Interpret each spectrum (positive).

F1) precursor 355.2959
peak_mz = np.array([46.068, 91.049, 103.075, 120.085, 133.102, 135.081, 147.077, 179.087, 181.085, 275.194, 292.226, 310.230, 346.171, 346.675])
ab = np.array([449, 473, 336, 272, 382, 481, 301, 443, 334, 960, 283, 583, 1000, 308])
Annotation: Composition C20H39N2O3+; not identified further. This ion alone may not settle the call. Elutes at 6.2 min.

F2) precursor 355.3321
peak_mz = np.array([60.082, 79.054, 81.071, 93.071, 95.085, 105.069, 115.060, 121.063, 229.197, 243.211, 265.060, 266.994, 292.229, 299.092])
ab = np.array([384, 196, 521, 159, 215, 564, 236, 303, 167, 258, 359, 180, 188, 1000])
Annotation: Small ions: 93.071 C7H9+, 81.071 C6H9+, 60.082 C3H10N+. Elutes at 6.4 min.

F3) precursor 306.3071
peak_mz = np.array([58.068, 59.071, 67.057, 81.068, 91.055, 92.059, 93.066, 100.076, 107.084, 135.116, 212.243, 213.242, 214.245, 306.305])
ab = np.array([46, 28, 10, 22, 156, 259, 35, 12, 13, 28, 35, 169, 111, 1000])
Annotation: Ion formula probably C21H38N+. The selected precursor is its M+2 isotope peak. Elutes at 6.3 min.

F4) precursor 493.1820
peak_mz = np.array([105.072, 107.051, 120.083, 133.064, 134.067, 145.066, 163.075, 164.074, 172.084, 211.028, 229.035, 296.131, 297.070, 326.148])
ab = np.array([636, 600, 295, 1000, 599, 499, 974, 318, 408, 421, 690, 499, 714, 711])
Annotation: Unassigned. Elutes at 6.5 min.

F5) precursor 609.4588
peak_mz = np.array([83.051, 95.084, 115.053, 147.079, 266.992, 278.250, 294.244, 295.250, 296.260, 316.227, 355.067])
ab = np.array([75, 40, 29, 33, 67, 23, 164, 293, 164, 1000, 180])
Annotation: Ion formula probably C36H62N2NaO4+. This ion alone may not settle the call. Confidence 0.54. Elutes at 6.6 min.
Peak formulas, by exact mass: 294.244: C18H32NO2+ | 296.260: C18H34NO2+

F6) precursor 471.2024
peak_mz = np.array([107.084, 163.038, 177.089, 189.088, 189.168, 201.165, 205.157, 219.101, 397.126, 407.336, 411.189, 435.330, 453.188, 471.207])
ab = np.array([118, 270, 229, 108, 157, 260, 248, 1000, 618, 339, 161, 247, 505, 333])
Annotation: Ion formula probably C26H31O8+. A better scan would help confirm this. Confidence 0.85. Elutes at 6.3 min.
Peak formulas, by exact mass: 163.038: C9H7O3+ | 201.165: C15H21+ | 219.101: C13H15O3+ | 397.126: C22H21O7+ | 453.188: C26H29O7+ | 471.207: C26H31O8+ precursor

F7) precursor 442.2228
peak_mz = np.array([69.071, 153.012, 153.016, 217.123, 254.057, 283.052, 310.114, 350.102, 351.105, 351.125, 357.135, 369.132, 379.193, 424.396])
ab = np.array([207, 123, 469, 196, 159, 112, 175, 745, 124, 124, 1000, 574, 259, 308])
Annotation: Ion formula probably C25H32NO6+. Confidence 0.81. Elutes at 6.3 min.
Peak formulas, by exact mass: 69.071: C5H9+ | 217.123: C14H17O2+ | 254.057: C15H10O4+• | 357.135: C20H21O6+ | 369.132: C21H21O6+ | 379.193: C24H27O4+

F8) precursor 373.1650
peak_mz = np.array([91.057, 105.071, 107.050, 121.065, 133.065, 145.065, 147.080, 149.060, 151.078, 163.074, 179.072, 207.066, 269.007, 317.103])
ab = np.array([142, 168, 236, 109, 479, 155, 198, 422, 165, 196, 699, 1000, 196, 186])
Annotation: Likely formula C21H24O6 ([M+H]+, ion C21H25O6+). Confidence 0.75. Elutes at 6.2 min.
Candidates for C21H24O6 [M+H]+, with the chance of each: 16% Licoriphenone, COc1cc(O)c(CC(=O)c2ccc(O)cc2O)c(OC)c1CC=C(C)C | 84% none of these
Peak formulas, by exact mass: 105.071: C8H9+ | 107.050: C7H7O+ | 121.065: C8H9O+ | 133.065: C9H9O+ | 145.065: C10H9O+ | 147.080: C10H11O+ | 149.060: C9H9O2+ | 207.066: C11H11O4+ | 317.103: C17H17O6+

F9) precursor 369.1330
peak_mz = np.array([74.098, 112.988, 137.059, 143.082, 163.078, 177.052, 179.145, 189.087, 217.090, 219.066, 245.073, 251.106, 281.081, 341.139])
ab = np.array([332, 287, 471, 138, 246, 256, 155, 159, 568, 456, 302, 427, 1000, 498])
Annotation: Formula candidates: C13H25N2O8S+ (87% of fragment height). Mass differences fit CO to 341.139. Elutes at 6.6 min.

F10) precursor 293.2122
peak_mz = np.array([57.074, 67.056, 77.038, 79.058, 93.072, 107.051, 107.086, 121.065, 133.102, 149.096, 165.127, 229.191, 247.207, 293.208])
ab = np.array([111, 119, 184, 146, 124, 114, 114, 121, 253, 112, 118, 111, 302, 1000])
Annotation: Formula candidates: C18H29O3+ (55% of fragment height). If C18H29O3+: fragment formulas: 247.207 C17H27O+, 165.127 C11H17O+, 149.096 C10H13O+, 133.102 C10H13+, 121.065 C8H9O+, 107.086 C8H11+, 77.038 C6H5+. Mass differences fit CH2O2 to 247.207. Elutes at 6.3 min.

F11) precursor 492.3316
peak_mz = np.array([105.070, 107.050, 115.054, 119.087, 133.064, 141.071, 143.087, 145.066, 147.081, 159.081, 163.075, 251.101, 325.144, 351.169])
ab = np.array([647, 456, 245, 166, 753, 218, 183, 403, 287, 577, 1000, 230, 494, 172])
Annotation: Small ions: 143.087 C11H11+, 141.071 C11H9+, 115.054 C9H7+, 105.070 C8H9+. Elutes at 6.6 min.

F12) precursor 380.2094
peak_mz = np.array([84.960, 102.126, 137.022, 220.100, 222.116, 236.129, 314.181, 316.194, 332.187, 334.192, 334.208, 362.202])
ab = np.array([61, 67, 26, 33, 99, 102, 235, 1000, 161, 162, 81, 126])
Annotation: Mass differences fit CH2O2 + H2O to 316.194. Elutes at 6.4 min.

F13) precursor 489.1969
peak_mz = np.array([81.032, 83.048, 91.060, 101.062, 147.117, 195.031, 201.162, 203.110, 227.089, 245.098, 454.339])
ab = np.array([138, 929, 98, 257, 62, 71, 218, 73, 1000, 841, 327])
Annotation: Ion formula probably C22H33O12+. Elutes at 6.5 min.

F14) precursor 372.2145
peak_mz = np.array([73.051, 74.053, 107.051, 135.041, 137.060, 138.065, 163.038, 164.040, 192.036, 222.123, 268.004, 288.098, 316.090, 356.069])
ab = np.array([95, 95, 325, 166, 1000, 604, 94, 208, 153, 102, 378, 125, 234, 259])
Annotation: Unassigned. Elutes at 6.1 min.

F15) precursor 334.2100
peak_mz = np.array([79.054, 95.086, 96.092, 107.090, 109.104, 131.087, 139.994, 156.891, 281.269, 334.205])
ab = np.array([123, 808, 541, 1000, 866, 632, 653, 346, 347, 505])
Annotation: Small ions: 95.086 C7H11+, 79.054 C6H7+. Elutes at 6.4 min.

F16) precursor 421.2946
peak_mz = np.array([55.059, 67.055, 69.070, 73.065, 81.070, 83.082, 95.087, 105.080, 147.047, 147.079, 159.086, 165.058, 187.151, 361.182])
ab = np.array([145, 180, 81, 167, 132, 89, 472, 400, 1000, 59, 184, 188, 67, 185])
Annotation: Ion formula probably C25H41O5+. Elutes at 6.4 min.

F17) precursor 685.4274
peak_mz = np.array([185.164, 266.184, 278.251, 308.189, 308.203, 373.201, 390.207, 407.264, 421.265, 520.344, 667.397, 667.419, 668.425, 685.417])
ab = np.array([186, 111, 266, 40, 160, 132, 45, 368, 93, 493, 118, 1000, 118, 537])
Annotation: Formula candidates: C35H61N2O11+ (91% of fragment height). The first would be C35H60N2O11 as [M+H]+. If C35H61N2O11+: fragments: 667.419 C35H59N2O10+, 520.344 C33H46NO4+, 407.264 C20H39O8+, 373.201 C22H29O5+, 308.203 C21H26NO+, 185.164 C10H21N2O+. Mass differences fit H2O to 667.419. Elutes at 6.5 min.

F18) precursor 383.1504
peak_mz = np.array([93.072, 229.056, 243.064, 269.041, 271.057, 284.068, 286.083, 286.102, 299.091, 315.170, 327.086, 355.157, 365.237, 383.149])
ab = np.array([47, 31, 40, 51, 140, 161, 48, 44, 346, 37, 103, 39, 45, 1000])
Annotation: Likely formula C22H22O6 ([M+H]+, ion C22H23O6+). Confidence 0.84. Elutes at 6.4 min.
Peak formulas, by exact mass: 243.064: C14H11O4+ | 284.068: C16H12O5+• | 286.083: C16H14O5+• | 299.091: C17H15O5+ | 327.086: C18H15O6+ | 355.157: C21H23O5+ | 383.149: C22H23O6+ precursor

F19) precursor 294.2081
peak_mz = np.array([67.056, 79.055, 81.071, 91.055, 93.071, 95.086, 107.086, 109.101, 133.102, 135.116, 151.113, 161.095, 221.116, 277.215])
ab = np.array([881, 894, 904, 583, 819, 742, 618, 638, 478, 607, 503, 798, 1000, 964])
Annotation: Small ions: 151.113 C10H15O+, 133.102 C10H13+, 109.101 C8H13+, 107.086 C8H11+, 95.086 C7H11+, 93.071 C7H9+, 91.055 C7H7+, 81.071 C6H9+, 79.055 C6H7+. Commonly read as 91.055 (benzyl or tropylium), though other structures fit. Elutes at 6.6 min.

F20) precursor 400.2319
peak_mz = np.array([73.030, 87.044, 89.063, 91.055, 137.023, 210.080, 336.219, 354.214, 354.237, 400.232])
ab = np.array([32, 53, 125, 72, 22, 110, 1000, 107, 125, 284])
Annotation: Small ions: 91.055 C7H7+, 87.044 C4H7O2+. Elutes at 6.4 min.

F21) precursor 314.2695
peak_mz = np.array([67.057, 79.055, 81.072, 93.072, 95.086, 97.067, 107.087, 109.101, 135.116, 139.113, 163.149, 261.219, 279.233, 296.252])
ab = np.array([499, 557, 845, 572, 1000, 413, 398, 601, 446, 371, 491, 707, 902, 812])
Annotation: Composition C18H36NO3+; not identified further. Elutes at 6.1 min.

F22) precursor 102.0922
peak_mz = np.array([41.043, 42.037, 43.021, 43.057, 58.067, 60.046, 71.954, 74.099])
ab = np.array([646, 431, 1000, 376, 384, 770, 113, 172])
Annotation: Composition C5H12NO+; not identified further. A better scan would help confirm this. Much of the strong signal is not assigned to this ion. Elutes at 6.2 min.

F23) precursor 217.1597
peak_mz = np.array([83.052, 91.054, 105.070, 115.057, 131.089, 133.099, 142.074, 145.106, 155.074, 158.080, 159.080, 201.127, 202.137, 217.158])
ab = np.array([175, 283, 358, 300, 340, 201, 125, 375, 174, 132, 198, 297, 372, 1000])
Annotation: Ion formula probably C15H21O+. Elutes at 6.2 min.

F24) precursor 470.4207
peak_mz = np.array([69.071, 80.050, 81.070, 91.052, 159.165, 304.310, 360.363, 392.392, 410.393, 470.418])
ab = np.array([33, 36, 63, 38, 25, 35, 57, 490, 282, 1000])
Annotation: Likely formula C28H55NO4 ([M+H]+, ion C28H56NO4+). Confidence 0.89. Elutes at 6.4 min.
Peak formulas, by exact mass: 69.071: C5H9+ | 80.050: C5H6N+ | 81.070: C6H9+ | 360.363: C25H46N+ | 392.392: C26H50NO+ | 470.418: C28H56NO4+ precursor

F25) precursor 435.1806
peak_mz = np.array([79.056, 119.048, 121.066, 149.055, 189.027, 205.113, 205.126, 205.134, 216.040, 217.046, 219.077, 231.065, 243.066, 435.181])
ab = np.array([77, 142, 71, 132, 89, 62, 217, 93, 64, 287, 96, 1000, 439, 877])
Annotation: Ion formula probably C26H27O6+. This ion alone may not settle the call. Confidence 0.88. Elutes at 6.6 min.
Peak formulas, by exact mass: 231.065: C13H11O4+ | 243.066: C14H11O4+ | 435.181: C26H27O6+ precursor

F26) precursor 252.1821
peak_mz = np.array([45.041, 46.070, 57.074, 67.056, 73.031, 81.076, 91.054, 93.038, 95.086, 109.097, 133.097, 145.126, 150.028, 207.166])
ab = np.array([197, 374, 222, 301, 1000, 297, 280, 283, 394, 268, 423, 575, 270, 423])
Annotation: Ion formula probably C11H26NO5+. This spectrum alone may not be enough to confirm it. Much of the strong signal is not assigned to this ion. Elutes at 6.2 min.

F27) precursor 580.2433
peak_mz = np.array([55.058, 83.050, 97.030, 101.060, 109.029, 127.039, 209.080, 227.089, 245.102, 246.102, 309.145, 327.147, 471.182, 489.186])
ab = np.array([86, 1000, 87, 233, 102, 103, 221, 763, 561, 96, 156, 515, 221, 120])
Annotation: Small ions: 109.029 C6H5O2+, 97.030 C5H5O2+, 83.050 C5H7O+. Elutes at 6.5 min.

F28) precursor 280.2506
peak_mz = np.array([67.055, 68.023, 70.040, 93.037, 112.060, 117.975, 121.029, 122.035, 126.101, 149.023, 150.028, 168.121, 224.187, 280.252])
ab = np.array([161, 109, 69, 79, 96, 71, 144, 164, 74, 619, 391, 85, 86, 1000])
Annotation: Ion formula probably C15H30N5+. Much of the strong signal is not assigned to this ion. Elutes at 6.2 min.

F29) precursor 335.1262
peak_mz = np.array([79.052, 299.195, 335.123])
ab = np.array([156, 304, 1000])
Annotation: Composition C19H20NaO4+; not identified further. This ion alone may not settle the call. Elutes at 6.1 min.

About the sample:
Instrument: TripleTOF 5600
Run details: method: positive mode, TripleTOF 5600; run type: pooled QC
Dataset: Nitrogen deposition soil samples
